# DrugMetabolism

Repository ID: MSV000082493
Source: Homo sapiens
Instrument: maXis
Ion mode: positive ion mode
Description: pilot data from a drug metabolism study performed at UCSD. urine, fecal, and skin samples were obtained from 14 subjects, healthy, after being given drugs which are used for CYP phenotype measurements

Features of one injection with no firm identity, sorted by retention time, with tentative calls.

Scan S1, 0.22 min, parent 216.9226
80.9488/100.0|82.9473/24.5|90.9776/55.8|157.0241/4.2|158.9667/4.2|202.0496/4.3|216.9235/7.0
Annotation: Reads as salt cluster ion (C2O2ClF3Na3+).

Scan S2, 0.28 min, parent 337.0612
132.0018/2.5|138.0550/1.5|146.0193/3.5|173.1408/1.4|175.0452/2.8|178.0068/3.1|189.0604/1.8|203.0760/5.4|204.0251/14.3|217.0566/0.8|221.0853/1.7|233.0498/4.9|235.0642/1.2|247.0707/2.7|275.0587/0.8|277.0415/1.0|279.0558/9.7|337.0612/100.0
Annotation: Tentative composition C10H9N8O6+. This scan alone may not settle the call.
Chance of each structure for C5H4N4O3 [2M+H]+: Uric acid, O=c1[nH]c(=O)c2[nH]c(O)nc2[nH]1 0.30; none of these 0.70
Peaks: 277.0415 = C8H5N8O4+; 279.0558 = C8H7N8O4+; 337.0612 = C10H9N8O6+ (precursor)

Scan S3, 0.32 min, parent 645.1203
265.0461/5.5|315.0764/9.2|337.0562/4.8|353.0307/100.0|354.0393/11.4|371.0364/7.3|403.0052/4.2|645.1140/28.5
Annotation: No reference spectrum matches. Candidate ion formulas, none certain: C20H31N4O16P2+ 0.20.

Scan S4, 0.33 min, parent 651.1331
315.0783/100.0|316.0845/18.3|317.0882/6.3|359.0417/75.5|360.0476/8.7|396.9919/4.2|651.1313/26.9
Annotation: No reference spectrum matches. Candidate ion formulas, none certain: C25H32O18P+ 0.11.

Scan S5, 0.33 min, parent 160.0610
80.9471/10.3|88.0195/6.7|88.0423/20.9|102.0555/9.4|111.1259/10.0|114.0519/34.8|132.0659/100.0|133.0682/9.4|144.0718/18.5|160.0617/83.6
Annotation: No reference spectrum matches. No formula scored well. Mass differences fit CO to 132.0659. By mass alone: 102.0555 C4H8NO2+.

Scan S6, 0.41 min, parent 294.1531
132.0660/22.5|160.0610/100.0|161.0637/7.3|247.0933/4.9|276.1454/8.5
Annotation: Ion C12H24NO7+, likely [M+H]+ of C12H23NO7; structure open. Likely class: Carboxylic acids and derivatives.
Peaks: 132.0660 = C5H10NO3+; 160.0610 = C6H10NO4+; 276.1454 = C12H22NO6+

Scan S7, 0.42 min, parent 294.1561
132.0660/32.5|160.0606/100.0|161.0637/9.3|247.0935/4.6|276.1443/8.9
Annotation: Ion C12H24NO7+, likely [M+H]+ of C12H23NO7; structure open.
Peaks: 132.0660 = C5H10NO3+; 160.0606 = C6H10NO4+; 276.1443 = C12H22NO6+

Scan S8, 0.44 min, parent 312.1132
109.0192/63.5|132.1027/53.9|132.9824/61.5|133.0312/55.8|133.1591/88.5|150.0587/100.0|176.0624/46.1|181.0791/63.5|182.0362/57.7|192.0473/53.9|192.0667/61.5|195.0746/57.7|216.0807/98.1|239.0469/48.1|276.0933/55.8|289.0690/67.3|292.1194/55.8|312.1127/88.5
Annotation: Tentative composition C11H19N3NaO6+. This ion alone may not settle the call. Some main peaks are unassigned, so the spectrum may be mixed.
